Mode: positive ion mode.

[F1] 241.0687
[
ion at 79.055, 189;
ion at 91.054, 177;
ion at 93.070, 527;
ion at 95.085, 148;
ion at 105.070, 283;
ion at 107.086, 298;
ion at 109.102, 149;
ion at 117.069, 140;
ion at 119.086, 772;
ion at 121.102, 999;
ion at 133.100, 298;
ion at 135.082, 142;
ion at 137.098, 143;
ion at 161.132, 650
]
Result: By mass alone: 107.086 C8H11+, 93.070 C7H9+, 91.054 C7H7+, 79.055 C6H7+. Retention time: 198 s.

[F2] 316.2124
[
ion at 84.081, 771 = C5H10N+;
ion at 101.060, 304 = C5H9O2+;
ion at 102.091, 94 = C5H12NO+;
ion at 107.050, 115 = C7H7O+;
ion at 112.076, 653 = C6H10NO+;
ion at 123.042, 189;
ion at 124.046, 99;
ion at 130.086, 999 = C6H12NO2+;
ion at 131.089, 96;
ion at 147.039, 92;
ion at 149.063, 100;
ion at 159.090, 100;
ion at 300.218, 216;
ion at 316.216, 121
]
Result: Best ion formula, uncertain: C16H30NO5+. Retention time: 193 s.

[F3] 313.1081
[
ion at 95.050, 62 = C6H7O+;
ion at 107.050, 101 = C7H7O+;
ion at 119.049, 65 = C8H7O+;
ion at 123.044, 999 = C7H7O2+;
ion at 124.048, 86;
ion at 145.065, 124 = C10H9O+;
ion at 157.064, 76 = C11H9O+;
ion at 223.077, 110 = C15H11O2+ loss of C3H6O3;
ion at 249.091, 93 = C17H13O2+ loss of CH2O2 + H2O;
ion at 252.076, 72;
ion at 253.087, 102 = C16H13O3+ loss of C2H4O2;
ion at 265.088, 77 = C17H13O3+ loss of CH4O2;
ion at 267.103, 132 = C17H15O3+ loss of CH2O2;
ion at 268.191, 110
]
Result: C18H17O5+; most likely C18H16O5 as [M+H]+. No structure assigned. Retention time: 202 s.

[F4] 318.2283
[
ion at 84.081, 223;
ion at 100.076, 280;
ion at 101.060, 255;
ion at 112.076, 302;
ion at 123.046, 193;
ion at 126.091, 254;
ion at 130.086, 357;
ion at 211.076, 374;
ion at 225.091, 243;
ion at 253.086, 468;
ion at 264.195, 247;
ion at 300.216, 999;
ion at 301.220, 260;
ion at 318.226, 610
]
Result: The ion is C16H32NO5+. This scan alone may not settle the call. Retention time: 195 s.

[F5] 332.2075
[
ion at 100.076, 96 = C5H10NO+;
ion at 101.060, 102 = C5H9O2+;
ion at 109.100, 59 = C8H13+;
ion at 112.075, 57 = C6H10NO+;
ion at 119.085, 52 = C9H11+;
ion at 137.096, 227 = C9H13O+;
ion at 154.123, 89 = C9H16NO+;
ion at 172.133, 50 = C9H18NO2+;
ion at 236.165, 187 = C14H22NO2+ loss of C2H8O4;
ion at 272.186, 999 = C14H26NO4+ loss of C2H4O2;
ion at 273.189, 150;
ion at 312.218, 93;
ion at 330.228, 361;
ion at 332.206, 203 = precursor
]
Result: C16H30NO6+; most likely C16H29NO6 as [M+H]+. No structure assigned. This scan alone may not settle the call. Retention time: 185 s.

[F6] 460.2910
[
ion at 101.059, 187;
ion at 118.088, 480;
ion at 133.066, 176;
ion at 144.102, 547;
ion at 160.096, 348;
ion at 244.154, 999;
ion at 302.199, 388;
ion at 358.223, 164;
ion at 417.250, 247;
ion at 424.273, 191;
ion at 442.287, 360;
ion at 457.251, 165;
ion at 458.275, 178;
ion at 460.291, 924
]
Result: Not annotated. Retention time: 204 s.

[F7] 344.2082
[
ion at 93.070, 264 = C7H9+;
ion at 100.075, 920 = C5H10NO+;
ion at 111.044, 605 = C6H7O2+;
ion at 121.102, 338 = C9H13+;
ion at 135.117, 368 = C10H15+;
ion at 145.102, 377 = C11H13+;
ion at 149.095, 270 = C10H13O+;
ion at 153.127, 318 = C10H17O+;
ion at 163.113, 817 = C11H15O+;
ion at 173.096, 359 = C12H13O+;
ion at 181.122, 659 = C11H17O2+;
ion at 191.107, 333;
ion at 230.156, 999 = C15H20NO+;
ion at 326.197, 313 = C17H28NO5+ loss of H2O
]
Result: Best ion formula, uncertain: C17H30NO6+. This scan alone may not settle the call. Retention time: 231 s.

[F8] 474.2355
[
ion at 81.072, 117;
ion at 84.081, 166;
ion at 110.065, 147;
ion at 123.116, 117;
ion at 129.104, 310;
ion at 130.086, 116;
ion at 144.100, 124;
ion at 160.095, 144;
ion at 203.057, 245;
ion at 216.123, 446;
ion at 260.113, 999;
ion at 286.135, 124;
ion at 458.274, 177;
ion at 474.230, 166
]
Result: By mass alone: 84.081 C5H10N+. Retention time: 192 s.

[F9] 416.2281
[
ion at 81.069, 64 = C6H9+;
ion at 102.092, 106 = C5H12NO+;
ion at 115.038, 90 = C5H7O3+;
ion at 123.117, 302 = C9H15+;
ion at 145.050, 293 = C6H9O4+;
ion at 159.066, 234 = C7H11O4+;
ion at 202.108, 999 = C9H16NO4+;
ion at 203.110, 134;
ion at 216.123, 796 = C10H18NO4+;
ion at 217.123, 132 = C14H17O2+;
ion at 218.117, 74 = C13H16NO2+;
ion at 290.139, 472;
ion at 291.143, 81;
ion at 416.229, 222
]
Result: C20H34NO8+; most likely C20H33NO8 as [M+H]+. No structure assigned. This scan alone may not settle the call. Retention time: 182 s.
Structure candidates for C20H33NO8 [M+H]+, most likely first: 0.10 COC(=O)CCC(=O)OCCN1C(C)(C)CC(OC(=O)CCC(=O)O)CC1(C)C (in silico) | 0.90 something else

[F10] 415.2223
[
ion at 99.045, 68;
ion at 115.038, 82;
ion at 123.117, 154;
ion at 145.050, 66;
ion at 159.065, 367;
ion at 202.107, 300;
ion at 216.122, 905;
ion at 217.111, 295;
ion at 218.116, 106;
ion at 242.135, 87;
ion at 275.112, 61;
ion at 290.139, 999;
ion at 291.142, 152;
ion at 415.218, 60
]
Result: By mass alone: 123.117 C9H15+, 99.045 C5H7O2+. Retention time: 181 s.

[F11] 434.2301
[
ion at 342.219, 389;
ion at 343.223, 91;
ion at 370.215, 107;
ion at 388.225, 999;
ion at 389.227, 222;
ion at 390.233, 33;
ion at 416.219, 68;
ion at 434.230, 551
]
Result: Losses from the precursor: CH2O2 to 388.225, CH2O2 + H2O to 370.215. Ranked ion formulas (unconfirmed): C22H32N3O6+ (92% of fragment height). Retention time: 226 s.

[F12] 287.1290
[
ion at 93.072, 140;
ion at 107.050, 422 = C7H7O+;
ion at 117.071, 210 = C9H9+;
ion at 123.044, 999 = C7H7O2+;
ion at 131.087, 228;
ion at 137.059, 244 = C8H9O2+;
ion at 145.065, 462 = C10H9O+;
ion at 157.065, 219 = C11H9O+;
ion at 159.082, 217;
ion at 181.064, 149 = C13H9O+;
ion at 199.076, 310 = C13H11O2+ loss of C4H8O2;
ion at 225.091, 193 = C15H13O2+ loss of C2H6O2;
ion at 227.071, 342 = C14H11O3+ loss of C3H8O;
ion at 249.089, 160
]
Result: Best ion formula, uncertain: C17H19O4+. This scan alone may not settle the call. Retention time: 207 s.

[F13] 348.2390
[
ion at 100.076, 119 = C5H10NO+;
ion at 101.060, 161 = C5H9O2+;
ion at 118.086, 111 = C5H12NO2+;
ion at 138.091, 123 = C8H12NO+;
ion at 156.102, 114 = C8H14NO2+;
ion at 174.112, 239 = C8H16NO3+;
ion at 195.138, 181;
ion at 212.166, 113 = C12H22NO2+;
ion at 239.071, 124;
ion at 257.083, 111;
ion at 312.217, 361 = C17H30NO4+ loss of 2 H2O;
ion at 330.229, 999 = C17H32NO5+ loss of H2O;
ion at 331.231, 204;
ion at 348.238, 567 = precursor
]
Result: C17H34NO6+; most likely C17H33NO6 as [M+H]+. No structure assigned. Retention time: 184 s.

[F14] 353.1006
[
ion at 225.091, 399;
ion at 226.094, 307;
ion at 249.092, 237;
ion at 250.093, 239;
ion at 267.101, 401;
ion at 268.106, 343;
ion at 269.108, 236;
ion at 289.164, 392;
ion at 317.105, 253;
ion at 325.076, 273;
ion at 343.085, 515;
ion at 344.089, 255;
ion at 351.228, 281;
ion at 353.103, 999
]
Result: Losses from the precursor: C3H2O3 to 267.101. Retention time: 223 s.

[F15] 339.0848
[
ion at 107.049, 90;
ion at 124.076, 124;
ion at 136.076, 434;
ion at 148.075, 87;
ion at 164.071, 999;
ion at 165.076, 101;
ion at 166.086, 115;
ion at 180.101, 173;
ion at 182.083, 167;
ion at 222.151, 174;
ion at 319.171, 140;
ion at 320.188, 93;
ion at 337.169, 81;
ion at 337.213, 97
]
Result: The ion is C17H16NaO6+. This ion alone may not settle the call. Some main peaks are unassigned, so the spectrum may be mixed. Retention time: 214 s.

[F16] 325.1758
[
ion at 124.075, 106 = C7H10NO+;
ion at 136.076, 435 = C8H10NO+;
ion at 137.080, 49;
ion at 164.071, 999 = C9H10NO2+;
ion at 165.074, 94;
ion at 182.081, 81 = C9H12NO3+;
ion at 306.208, 34;
ion at 323.203, 51
]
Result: C16H25N2O5+; most likely C16H24N2O5 as [M+H]+. No structure assigned. This scan alone may not settle the call. Retention time: 195 s.

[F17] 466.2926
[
ion at 95.061, 35;
ion at 110.072, 642 = C5H8N3+;
ion at 133.064, 44 = C9H9O+;
ion at 156.078, 999 = C6H10N3O2+;
ion at 157.080, 79;
ion at 304.202, 32;
ion at 420.284, 77 = C23H38N3O4+ loss of CH2O2;
ion at 448.282, 68 = C24H38N3O5+ loss of H2O;
ion at 463.251, 34;
ion at 464.266, 45;
ion at 466.293, 430 = precursor
]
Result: Best ion formula, uncertain: C24H40N3O6+. Retention time: 226 s.

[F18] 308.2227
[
ion at 123.080, 231 = C8H11O+;
ion at 136.076, 563 = C8H10NO+;
ion at 138.092, 348 = C8H12NO+;
ion at 152.071, 80 = C8H10NO2+;
ion at 164.071, 678 = C9H10NO2+;
ion at 165.074, 80;
ion at 186.150, 92 = C10H20NO2+;
ion at 219.080, 107;
ion at 237.090, 86;
ion at 247.075, 606;
ion at 265.087, 85;
ion at 290.214, 610 = C18H28NO2+ loss of H2O;
ion at 291.215, 97;
ion at 308.223, 999 = precursor
]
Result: C18H30NO3+; most likely C18H29NO3 as [M+H]+. No structure assigned. Retention time: 209 s.

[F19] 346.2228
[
ion at 100.075, 124 = C5H10NO+;
ion at 101.061, 227 = C5H9O2+;
ion at 123.043, 197 = C7H7O2+;
ion at 142.086, 580 = C7H12NO2+;
ion at 149.097, 123 = C10H13O+;
ion at 160.097, 999 = C7H14NO3+;
ion at 210.148, 107 = C12H20NO2+;
ion at 223.076, 142;
ion at 237.092, 191;
ion at 265.087, 341;
ion at 284.186, 225 = C15H26NO4+ loss of C2H6O2;
ion at 311.093, 136;
ion at 328.213, 635 = C17H30NO5+ loss of H2O;
ion at 329.215, 125
]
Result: Best ion formula, uncertain: C17H32NO6+. This scan alone may not settle the call. Retention time: 190 s.

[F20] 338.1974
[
ion at 101.060, 190 = C5H9O2+;
ion at 136.075, 98 = C8H10NO+;
ion at 142.086, 73 = C7H12NO2+;
ion at 152.071, 136 = C8H10NO2+;
ion at 192.139, 200 = C12H18NO+;
ion at 219.149, 139;
ion at 220.133, 999 = C13H18NO2+;
ion at 221.135, 105;
ion at 237.159, 78;
ion at 238.144, 453 = C13H20NO3+;
ion at 304.192, 72;
ion at 320.186, 131 = C18H26NO4+ loss of H2O;
ion at 322.204, 74;
ion at 338.197, 941 = precursor
]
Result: C18H28NO5+; most likely C18H27NO5 as [M+H]+. No structure assigned. Retention time: 202 s.

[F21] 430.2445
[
ion at 99.045, 45 = C5H7O2+;
ion at 102.091, 56 = C5H12NO+;
ion at 115.040, 124 = C5H7O3+ (*C(=O)CCC(=O)OC);
ion at 123.117, 163 = C9H15+;
ion at 159.066, 289 = C7H11O4+ (*CCOC(=O)CCC(=O)OC);
ion at 176.093, 46 = C7H14NO4+;
ion at 177.058, 49;
ion at 216.123, 999 = C10H18NO4+;
ion at 217.128, 126;
ion at 242.140, 53 = C12H20NO4+;
ion at 305.123, 35;
ion at 428.262, 45;
ion at 428.298, 36;
ion at 430.246, 122 = precursor
]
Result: Likely COC(=O)CCC(=O)OCCN1C(C)(C)CC(OC(=O)CCC(=O)OC)CC1(C)C (C21H35NO8, [M+H]+). Retention time: 209 s.
Structure candidates for C21H35NO8 [M+H]+, most likely first: 0.76 COC(=O)CCC(=O)OCCN1C(C)(C)CC(OC(=O)CCC(=O)OC)CC1(C)C | 0.24 something else

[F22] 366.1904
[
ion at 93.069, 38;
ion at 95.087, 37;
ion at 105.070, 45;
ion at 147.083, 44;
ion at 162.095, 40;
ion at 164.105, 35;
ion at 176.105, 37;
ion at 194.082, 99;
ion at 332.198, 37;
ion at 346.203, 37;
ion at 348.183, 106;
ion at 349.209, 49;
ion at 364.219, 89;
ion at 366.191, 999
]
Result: By mass alone: 105.070 C8H9+, 95.087 C7H11+. Retention time: 231 s.

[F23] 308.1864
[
ion at 83.048, 71 = C5H7O+;
ion at 101.060, 90 = C5H9O2+;
ion at 110.074, 141;
ion at 162.128, 212 = C11H16N+;
ion at 190.124, 899 = C12H16NO+;
ion at 191.124, 117;
ion at 208.134, 689 = C12H18NO2+;
ion at 263.070, 229;
ion at 264.071, 77;
ion at 274.218, 85;
ion at 291.065, 76;
ion at 306.171, 94;
ion at 306.208, 89;
ion at 308.185, 999 = precursor
]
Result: C17H26NO4+; most likely C17H25NO4 as [M+H]+. No structure assigned. Retention time: 179 s.

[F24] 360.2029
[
ion at 100.077, 41 = C5H10NO+;
ion at 101.060, 92 = C5H9O2+;
ion at 110.061, 39;
ion at 126.092, 45 = C7H12NO+;
ion at 128.071, 999 = C6H10NO2+;
ion at 129.074, 52;
ion at 138.056, 45 = C7H8NO2+;
ion at 156.066, 259 = C7H10NO3+;
ion at 174.076, 156 = C7H12NO4+;
ion at 201.124, 37;
ion at 264.159, 41 = C15H22NO3+ loss of C2H8O4;
ion at 284.187, 34;
ion at 302.197, 69 = C15H28NO5+ loss of C2H2O2;
ion at 360.202, 42 = precursor
]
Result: C17H30NO7+; most likely C17H29NO7 as [M+H]+. No structure assigned. Retention time: 186 s.

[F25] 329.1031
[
ion at 107.048, 188 = C7H7O+;
ion at 123.045, 182 = C7H7O2+;
ion at 145.065, 238 = C10H9O+;
ion at 181.065, 384 = C13H9O+;
ion at 199.076, 999 = C13H11O2+;
ion at 209.097, 182 = C15H13O+;
ion at 219.082, 317 = C16H11O+;
ion at 237.093, 506 = C16H13O2+ loss of C2H4O4;
ion at 239.107, 176 = C16H15O2+ loss of C2H2O4;
ion at 246.149, 187;
ion at 247.076, 401 = C17H11O2+ loss of CH6O4;
ion at 249.093, 137 = C17H13O2+ loss of CH4O4;
ion at 265.086, 293 = C17H13O3+ loss of CH2O2 + H2O;
ion at 292.229, 230
]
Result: C18H17O6+; most likely C18H16O6 as [M+H]+. No structure assigned. This scan alone may not settle the call. Retention time: 220 s.

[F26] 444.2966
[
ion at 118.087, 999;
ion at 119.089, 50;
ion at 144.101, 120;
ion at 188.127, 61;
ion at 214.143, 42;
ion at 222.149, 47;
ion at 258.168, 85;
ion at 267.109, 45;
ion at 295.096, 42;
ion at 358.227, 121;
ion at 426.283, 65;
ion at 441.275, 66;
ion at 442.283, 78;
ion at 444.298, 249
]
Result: By mass alone: 118.087 C5H12NO2+. Retention time: 222 s.

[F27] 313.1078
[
ion at 107.049, 96 = C7H7O+;
ion at 173.060, 142 = C11H9O2+;
ion at 207.081, 192 = C15H11O+;
ion at 210.068, 116;
ion at 221.097, 413 = C16H13O+ loss of C2H4O4;
ion at 225.092, 531 = C15H13O2+ loss of C3H4O3;
ion at 226.096, 92;
ion at 249.092, 634 = C17H13O2+ loss of CH2O2 + H2O;
ion at 250.095, 108;
ion at 253.087, 133 = C16H13O3+ loss of C2H4O2;
ion at 267.102, 999 = C17H15O3+ loss of CH2O2;
ion at 268.106, 157;
ion at 277.087, 229 = C18H13O3+ loss of 2 H2O;
ion at 295.097, 268 = C18H15O4+ loss of H2O
]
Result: C18H17O5+; most likely C18H16O5 as [M+H]+. No structure assigned. Retention time: 223 s.

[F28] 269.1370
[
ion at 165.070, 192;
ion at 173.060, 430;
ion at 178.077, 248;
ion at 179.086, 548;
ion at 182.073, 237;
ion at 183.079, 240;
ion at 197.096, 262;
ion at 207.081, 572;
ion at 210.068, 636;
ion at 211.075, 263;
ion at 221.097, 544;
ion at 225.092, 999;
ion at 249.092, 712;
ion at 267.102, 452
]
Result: Probably not a sample metabolite as such: calcium adduct ion, CaC12H25N2S+. Retention time: 222 s.

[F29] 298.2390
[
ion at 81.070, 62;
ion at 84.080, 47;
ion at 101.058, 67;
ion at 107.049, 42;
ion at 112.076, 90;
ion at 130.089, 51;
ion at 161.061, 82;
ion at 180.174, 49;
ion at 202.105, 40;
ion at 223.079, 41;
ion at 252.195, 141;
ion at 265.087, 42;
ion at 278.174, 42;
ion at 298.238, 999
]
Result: Best ion formula, uncertain: C17H32NO3+. Retention time: 201 s.

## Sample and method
Sample origin: Ceratotherium simum simum
Instrument: maXis
Study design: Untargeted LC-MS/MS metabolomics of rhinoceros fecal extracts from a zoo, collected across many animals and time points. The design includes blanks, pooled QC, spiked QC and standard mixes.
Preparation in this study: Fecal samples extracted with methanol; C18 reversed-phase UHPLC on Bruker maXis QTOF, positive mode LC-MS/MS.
Material: feces
Extract: methanol
Method: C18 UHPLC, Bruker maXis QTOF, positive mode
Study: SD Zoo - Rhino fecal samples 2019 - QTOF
Tags: rhino, transition, fecal metabolome
Repository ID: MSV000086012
